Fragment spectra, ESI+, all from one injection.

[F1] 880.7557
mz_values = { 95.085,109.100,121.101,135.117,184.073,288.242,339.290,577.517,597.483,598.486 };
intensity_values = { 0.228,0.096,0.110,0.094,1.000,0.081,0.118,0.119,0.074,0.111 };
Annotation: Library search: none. Formula: undetermined. Fragments with one fitting formula: 135.117 C10H15+, 121.101 C9H13+, 95.085 C7H11+. It comes off at 3977 s.

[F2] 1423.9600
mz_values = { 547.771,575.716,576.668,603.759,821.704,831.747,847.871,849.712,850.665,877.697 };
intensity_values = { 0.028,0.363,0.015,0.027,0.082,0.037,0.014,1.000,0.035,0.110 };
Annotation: Ion formula probably C77H142NaO17P2+. A better scan would help confirm this. Much of the strong signal is not assigned to this ion. It comes off at 3983 s.

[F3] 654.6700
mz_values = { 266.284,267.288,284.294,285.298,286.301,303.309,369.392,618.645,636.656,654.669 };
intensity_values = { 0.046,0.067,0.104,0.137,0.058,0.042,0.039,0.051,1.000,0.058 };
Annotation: Ion formula probably C42H86NO3+. What was isolated is the M+2 isotope of that ion. It comes off at 3987 s.

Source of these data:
Organism or sample type: Homo sapiens
MS platform: LTQ Orbitrap Velos
Sample: material: primary human airway epithelial cells; time: 48 h; treatment: icMERS-CoV infection; method: lipidomics LC-MS/MS positive mode, HSS T3 column, LTQ Orbitrap Velos
Project: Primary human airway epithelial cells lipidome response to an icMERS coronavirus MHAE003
